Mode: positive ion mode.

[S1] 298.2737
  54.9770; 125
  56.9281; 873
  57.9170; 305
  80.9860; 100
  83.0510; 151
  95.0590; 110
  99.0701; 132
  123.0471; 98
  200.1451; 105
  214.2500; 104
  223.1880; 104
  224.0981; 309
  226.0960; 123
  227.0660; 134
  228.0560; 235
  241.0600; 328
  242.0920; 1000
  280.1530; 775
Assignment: Best ion formula, uncertain: C18H36NO2+. Much of the strong signal is not assigned to this ion. Observed at 1131 s.

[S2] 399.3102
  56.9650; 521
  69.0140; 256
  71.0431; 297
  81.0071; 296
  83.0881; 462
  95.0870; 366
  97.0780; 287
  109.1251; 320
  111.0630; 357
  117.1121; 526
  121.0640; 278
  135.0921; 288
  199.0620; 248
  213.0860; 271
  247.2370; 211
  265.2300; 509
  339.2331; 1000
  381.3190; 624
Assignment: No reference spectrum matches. No confident formula. Observed at 1131 s.

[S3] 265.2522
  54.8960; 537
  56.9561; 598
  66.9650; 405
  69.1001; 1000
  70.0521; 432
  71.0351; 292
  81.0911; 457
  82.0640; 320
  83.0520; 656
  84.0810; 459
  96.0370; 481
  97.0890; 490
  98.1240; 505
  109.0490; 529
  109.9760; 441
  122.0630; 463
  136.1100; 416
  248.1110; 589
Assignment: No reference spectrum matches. No confident formula. Observed at 1131 s.

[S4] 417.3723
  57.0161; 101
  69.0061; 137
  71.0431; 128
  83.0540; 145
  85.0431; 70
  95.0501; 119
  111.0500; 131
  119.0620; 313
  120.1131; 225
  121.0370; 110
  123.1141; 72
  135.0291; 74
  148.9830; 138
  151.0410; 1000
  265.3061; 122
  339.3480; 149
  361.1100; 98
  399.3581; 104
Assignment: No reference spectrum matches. No confident formula. Observed at 1131 s.

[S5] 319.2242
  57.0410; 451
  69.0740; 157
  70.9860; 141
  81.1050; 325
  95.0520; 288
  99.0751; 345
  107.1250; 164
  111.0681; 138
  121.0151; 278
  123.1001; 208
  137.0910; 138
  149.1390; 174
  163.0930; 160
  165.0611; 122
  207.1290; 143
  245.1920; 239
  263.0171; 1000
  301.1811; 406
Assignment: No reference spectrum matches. No confident formula. Observed at 1133 s.

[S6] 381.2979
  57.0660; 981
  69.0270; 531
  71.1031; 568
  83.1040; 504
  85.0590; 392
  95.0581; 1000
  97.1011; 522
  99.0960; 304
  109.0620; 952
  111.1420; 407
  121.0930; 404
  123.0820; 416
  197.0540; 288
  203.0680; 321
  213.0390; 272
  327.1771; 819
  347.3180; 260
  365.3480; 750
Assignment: Best ion formula, uncertain: C21H42NaO4+. A better scan would help confirm this. Much of the strong signal is not assigned to this ion. Observed at 1134 s.

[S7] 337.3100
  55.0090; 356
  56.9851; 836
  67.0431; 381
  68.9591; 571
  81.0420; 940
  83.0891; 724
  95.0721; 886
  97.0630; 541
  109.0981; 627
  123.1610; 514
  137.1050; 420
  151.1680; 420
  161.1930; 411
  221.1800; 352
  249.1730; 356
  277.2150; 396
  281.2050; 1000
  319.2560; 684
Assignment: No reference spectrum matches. No confident formula. Observed at 1134 s.

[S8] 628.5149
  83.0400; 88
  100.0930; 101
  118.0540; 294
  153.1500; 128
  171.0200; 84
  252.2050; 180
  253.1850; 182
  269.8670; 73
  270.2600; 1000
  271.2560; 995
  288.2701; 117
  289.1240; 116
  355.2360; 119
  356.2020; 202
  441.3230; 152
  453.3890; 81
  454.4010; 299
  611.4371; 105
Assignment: Ion formula C36H70NO7+; adduct and structure open. A better scan would help confirm this. Much of the strong signal is not assigned to this ion. Observed at 1135 s.

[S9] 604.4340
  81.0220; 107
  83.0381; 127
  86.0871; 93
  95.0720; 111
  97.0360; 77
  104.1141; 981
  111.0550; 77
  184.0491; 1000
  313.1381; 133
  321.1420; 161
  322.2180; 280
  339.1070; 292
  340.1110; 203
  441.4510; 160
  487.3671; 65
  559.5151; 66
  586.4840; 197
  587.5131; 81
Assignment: Ion formula C32H63NO7P+; adduct and structure open. A better scan would help confirm this. Observed at 1135 s.

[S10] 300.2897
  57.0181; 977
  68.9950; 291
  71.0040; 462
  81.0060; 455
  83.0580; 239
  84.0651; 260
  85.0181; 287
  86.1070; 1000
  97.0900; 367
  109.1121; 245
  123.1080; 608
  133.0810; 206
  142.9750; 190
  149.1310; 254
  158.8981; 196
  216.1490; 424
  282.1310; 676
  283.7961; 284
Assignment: Best ion formula, uncertain: C18H38NO2+. Much of the strong signal is not assigned to this ion. Observed at 1135 s.

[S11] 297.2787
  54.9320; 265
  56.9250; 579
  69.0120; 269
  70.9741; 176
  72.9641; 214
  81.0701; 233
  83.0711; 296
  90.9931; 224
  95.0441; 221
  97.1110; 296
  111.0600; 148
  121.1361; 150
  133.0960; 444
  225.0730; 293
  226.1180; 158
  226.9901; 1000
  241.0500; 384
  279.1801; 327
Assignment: Best ion formula, uncertain: C19H37O2+. Much of the strong signal is not assigned to this ion. Observed at 1135 s.

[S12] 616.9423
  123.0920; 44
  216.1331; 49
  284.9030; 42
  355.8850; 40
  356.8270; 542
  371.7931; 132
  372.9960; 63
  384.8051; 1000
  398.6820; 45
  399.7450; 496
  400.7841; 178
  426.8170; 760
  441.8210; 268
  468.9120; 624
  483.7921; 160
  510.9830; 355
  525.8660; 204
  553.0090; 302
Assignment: Likely inorganic or metal-containing ion. Confidence 0.65. Observed at 1135 s.

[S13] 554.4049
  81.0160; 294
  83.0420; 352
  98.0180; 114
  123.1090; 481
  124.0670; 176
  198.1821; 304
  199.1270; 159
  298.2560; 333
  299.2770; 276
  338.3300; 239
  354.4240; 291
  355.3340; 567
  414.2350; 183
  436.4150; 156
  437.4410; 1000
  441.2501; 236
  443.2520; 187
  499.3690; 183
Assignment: Ion formula C31H56NO7+; adduct and structure open. A better scan would help confirm this. Much of the strong signal is not assigned to this ion. Observed at 1136 s.

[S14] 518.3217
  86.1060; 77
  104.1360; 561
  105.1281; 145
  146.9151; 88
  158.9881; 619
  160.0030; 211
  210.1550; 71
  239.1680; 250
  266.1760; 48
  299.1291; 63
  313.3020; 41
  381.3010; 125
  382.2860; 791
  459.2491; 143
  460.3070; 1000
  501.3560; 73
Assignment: Best ion formula, uncertain: C24H50NNaO7P+. A better scan would help confirm this. Observed at 1136 s.

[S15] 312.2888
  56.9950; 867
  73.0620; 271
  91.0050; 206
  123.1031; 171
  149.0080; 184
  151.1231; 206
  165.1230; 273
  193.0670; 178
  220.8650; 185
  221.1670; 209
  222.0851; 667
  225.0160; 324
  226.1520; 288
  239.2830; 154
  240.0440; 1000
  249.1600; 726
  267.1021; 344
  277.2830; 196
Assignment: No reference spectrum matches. No confident formula. Observed at 1136 s.

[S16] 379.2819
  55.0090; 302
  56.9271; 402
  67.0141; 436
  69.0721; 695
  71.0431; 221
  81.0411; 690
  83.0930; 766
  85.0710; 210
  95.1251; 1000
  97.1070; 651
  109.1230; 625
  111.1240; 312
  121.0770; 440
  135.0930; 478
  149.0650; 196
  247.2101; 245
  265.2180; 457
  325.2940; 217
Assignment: Best ion formula, uncertain: C21H40NaO4+. Another ion of the same compound would help confirm this. Much of the strong signal is not assigned to this ion. Observed at 1136 s.

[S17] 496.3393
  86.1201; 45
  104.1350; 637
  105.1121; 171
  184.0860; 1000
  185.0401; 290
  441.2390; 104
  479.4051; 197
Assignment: Best ion formula, uncertain: C24H51NO7P+. A better scan would help confirm this. Observed at 1137 s.

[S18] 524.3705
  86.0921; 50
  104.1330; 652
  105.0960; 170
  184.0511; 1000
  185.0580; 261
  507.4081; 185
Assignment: Best ion formula, uncertain: C26H55NO7P+. Observed at 1137 s.

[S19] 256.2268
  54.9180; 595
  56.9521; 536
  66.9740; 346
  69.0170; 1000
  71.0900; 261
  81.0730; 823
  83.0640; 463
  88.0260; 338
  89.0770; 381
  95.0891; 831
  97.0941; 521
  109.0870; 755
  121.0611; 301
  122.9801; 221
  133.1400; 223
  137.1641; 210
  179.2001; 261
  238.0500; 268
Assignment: Best ion formula, uncertain: C15H30NO2+. Much of the strong signal is not assigned to this ion. Observed at 1137 s.

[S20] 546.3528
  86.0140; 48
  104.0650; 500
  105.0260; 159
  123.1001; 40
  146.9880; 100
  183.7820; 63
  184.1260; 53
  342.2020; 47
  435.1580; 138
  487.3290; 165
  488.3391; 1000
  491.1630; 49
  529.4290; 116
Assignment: Ion formula C26H54NNaO7P+; adduct and structure open. A better scan would help confirm this. Much of the strong signal is not assigned to this ion. Observed at 1138 s.

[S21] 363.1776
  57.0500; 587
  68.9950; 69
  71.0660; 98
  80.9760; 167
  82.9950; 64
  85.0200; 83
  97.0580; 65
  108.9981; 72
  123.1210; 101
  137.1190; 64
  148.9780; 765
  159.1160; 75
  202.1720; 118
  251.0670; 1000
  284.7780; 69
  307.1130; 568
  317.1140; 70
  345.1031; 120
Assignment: Best ion formula, uncertain: C18H28NaO6+. Observed at 1138 s.

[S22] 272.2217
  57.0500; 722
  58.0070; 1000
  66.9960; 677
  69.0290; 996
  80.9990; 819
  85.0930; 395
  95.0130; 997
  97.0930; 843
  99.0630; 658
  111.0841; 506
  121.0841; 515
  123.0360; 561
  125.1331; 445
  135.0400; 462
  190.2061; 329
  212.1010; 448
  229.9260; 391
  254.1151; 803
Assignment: Best ion formula, uncertain: C15H30NO3+. Much of the strong signal is not assigned to this ion. Observed at 1138 s.

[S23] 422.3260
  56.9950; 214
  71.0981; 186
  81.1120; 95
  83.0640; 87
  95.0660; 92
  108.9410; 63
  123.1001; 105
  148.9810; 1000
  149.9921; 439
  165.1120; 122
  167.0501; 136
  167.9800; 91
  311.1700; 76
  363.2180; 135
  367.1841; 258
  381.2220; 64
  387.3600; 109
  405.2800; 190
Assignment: Ion formula C25H44NO4+; adduct and structure open. A better scan would help confirm this. Much of the strong signal is not assigned to this ion. Observed at 1138 s.

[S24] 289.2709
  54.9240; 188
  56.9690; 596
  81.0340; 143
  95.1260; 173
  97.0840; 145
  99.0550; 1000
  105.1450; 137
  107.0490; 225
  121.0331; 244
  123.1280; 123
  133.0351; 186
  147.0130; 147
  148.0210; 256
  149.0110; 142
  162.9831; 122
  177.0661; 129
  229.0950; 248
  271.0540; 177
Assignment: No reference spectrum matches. No confident formula. Observed at 1139 s.

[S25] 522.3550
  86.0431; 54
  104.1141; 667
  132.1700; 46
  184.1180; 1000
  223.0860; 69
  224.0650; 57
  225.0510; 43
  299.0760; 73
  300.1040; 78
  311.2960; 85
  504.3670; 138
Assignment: Ion formula C26H53NO7P+; adduct and structure open. A better scan would help confirm this. Much of the strong signal is not assigned to this ion. Observed at 1139 s.

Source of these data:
Organism or sample type: Homo sapiens
Mass spectrometer: Orbitrap Eclipse
Material: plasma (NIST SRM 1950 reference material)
Method: MS/MS in quadrupole linear ion trap
Title: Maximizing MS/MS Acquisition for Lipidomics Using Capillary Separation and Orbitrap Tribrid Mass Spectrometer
Tags: lipidomics, nanoLC, tribrid instrument
Repository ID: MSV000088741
